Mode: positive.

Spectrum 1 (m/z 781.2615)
# Very strong (above 50% of base peak)
153.0753 [C5H13O5+]
# Strong (20-50%)
175.0599 [C7H11O5+], 157.0496 [C7H9O4+], 135.0658
# Medium (5-20%)
255.0492 [C11H11O7+], 115.0386 [C5H7O3+], 97.0275 [C5H5O2+], 133.0507, 176.0657, 325.1090, 365.1050 [C14H21O11+], 154.0773
# Weak (below 5%)
643.9998, 622.0262
Interpretation: Ion formula probably C29H49O24+. Confidence 0.55. Eluted at 46 s.

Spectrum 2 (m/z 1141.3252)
# Very strong (above 50% of base peak)
207.0652 [C11H11O4+]
# Strong (20-50%)
531.1712
# Medium (5-20%)
369.1183 [C17H21O9+], 208.0683, 351.1078 [C17H19O8+], 532.1750, 287.0545 [C15H11O6+]
# Weak (below 5%)
175.0393, 449.1084, 370.1224
Interpretation: [M+H]+ of C50H60O30; a weak lead is COc1cc(C=CC(=O)OC2C(OC3C(Oc4c(-c5ccc(O)cc5)oc5cc(OC6OC(CO)C(OC7OC(CO)C(O)C(O)C7O)C(O)C6O)cc(O)c5c4=O)OC(CO)C(O)C3O)OC(CO)C(O)C2O)cc(OC)c1O or something close to it. Confidence 0.50. Eluted at 207 s.

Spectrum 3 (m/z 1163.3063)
# Very strong (above 50% of base peak)
1163.3073 [C50H60NaO30+ (precursor)]
# Strong (20-50%)
715.2036
# Medium (5-20%)
553.1526, 716.2158, 409.1800, 1001.2676, 207.0637 [C11H11O4+], 839.2000, 369.1172 [C17H21O9+]
# Weak (below 5%)
633.1425, 1002.2497 [C42H50O28+•], 717.2064, 554.1501, 409.1073
Interpretation: Ion formula probably C50H60NaO30+. Confidence 0.76. Eluted at 208 s.
Chance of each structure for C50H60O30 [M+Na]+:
  COc1cc(C=CC(=O)OC2C(OC3C(Oc4c(-c5ccc(O)cc5)oc5cc(OC6OC(CO)C(OC7OC(CO)C(O)C(O)C7O)C(O)C6O)cc(O)c5c4=O)OC(CO)C(O)C3O)OC(CO)C(O)C2O)cc(OC)c1O 0.11
  COc1cc(C=CC(=O)OC2C(OC3C(Oc4c(-c5ccc(O)cc5)oc5cc(OC6OC(CO)C(O)C(O)C6O)cc(O)c5c4=O)OC(COC4OC(CO)C(O)C(O)C4O)C(O)C3O)OC(CO)C(O)C2O)cc(OC)c1O (in silico) 0.08
  COc1cc(C=CC(=O)OCC2OC(OC3C(OC4C(Oc5c(-c6ccc(O)cc6)oc6cc(OC7OC(CO)C(O)C(O)C7O)cc(O)c6c5=O)OC(CO)C(O)C4O)OC(CO)C(O)C3O)C(O)C(O)C2O)cc(OC)c1O 0.05
  not listed 0.76

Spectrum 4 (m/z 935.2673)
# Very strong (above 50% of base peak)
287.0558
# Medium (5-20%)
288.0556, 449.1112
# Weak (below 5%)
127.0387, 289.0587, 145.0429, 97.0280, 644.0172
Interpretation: Ion formula C39H51O26+; adduct and structure open. This ion alone may not settle the call. Eluted at 211 s.

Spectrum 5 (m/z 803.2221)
# Very strong (above 50% of base peak)
317.0659 [C16H13O7+]
# Strong (20-50%)
479.1183 [C22H23O12+]
# Medium (5-20%)
318.0703
# Weak (below 5%)
145.0492 [C6H9O4+], 622.0235, 319.0747, 207.0661, 181.0840
Interpretation: [M+H]+ of C34H42O22; a weak lead is Isorhamnetin 3-gentiobioside-7-glucoside, COc1cc(-c2oc3cc(OC4OC(CO)C(O)C(O)C4O)cc(O)c3c(=O)c2OC2OC(COC3OC(CO)C(O)C(O)C3O)C(O)C(O)C2O)ccc1O or something close to it. Likely class: Flavonoids. Confidence 0.53. Eluted at 213 s.
Chance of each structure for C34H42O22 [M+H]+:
  COc1cc(-c2oc3cc(OC4OC(COC5OC(CO)C(O)C(O)C5O)C(O)C(O)C4O)cc(O)c3c(=O)c2OC2OC(CO)C(O)C(O)C2O)ccc1O 0.21
  Brassicoside, COc1cc(-c2oc3cc(OC4OC(CO)C(O)C(O)C4O)cc(O)c3c(=O)c2OC2OC(CO)C(O)C(O)C2OC2OC(CO)C(O)C(O)C2O)ccc1O 0.05
  COc1cc(-c2oc3cc(OC4OC(CO)C(O)C(O)C4OC4OC(CO)C(O)C(O)C4O)cc(O)c3c(=O)c2OC2OC(CO)C(O)C(O)C2O)ccc1O (in silico) 0.05
  Isorhamnetin 3-gentiobioside-7-glucoside, COc1cc(-c2oc3cc(OC4OC(CO)C(O)C(O)C4O)cc(O)c3c(=O)c2OC2OC(COC3OC(CO)C(O)C(O)C3O)C(O)C(O)C2O)ccc1O 0.04
  not listed 0.65

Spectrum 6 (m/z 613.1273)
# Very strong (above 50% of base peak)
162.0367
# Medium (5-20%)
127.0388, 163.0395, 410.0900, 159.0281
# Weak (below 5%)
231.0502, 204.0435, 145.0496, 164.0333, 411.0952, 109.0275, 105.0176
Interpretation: Low-mass fragments fit 127.0388 C6H7O3+. Candidate ion formulas, none certain: C24H29N4O11S2+, score 0.23. Eluted at 217 s.

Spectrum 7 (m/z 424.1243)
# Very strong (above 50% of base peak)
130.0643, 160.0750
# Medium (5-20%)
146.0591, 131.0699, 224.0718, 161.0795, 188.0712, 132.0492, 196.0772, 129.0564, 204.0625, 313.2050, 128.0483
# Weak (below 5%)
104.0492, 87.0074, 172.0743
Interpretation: Low-mass fragments fit 130.0643 C9H8N+, 128.0483 C9H6N+. Eluted at 270 s.

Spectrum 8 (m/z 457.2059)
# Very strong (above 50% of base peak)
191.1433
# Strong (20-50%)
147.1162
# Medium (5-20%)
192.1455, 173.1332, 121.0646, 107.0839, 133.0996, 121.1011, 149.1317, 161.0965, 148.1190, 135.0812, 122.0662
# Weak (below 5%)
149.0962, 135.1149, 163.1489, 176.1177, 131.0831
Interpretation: Low-mass fragments fit 149.1317 C11H17+, 147.1162 C11H15+, 121.1011 C9H13+, 121.0646 C8H9O+. Eluted at 271 s.

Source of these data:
Source given for the study: food metagenome
Acquired on: maXis
Preparation in this study: Ethanol extraction; C18 reversed-phase UPLC with Bruker maXis Impact QTOF mass spectrometry.
Extract: ethanol
Method: C18 RP-UPLC, Bruker maXis Impact QTOF
Material: food
Title: ONR - Human Diet - QTOF
Keywords: food
Accession: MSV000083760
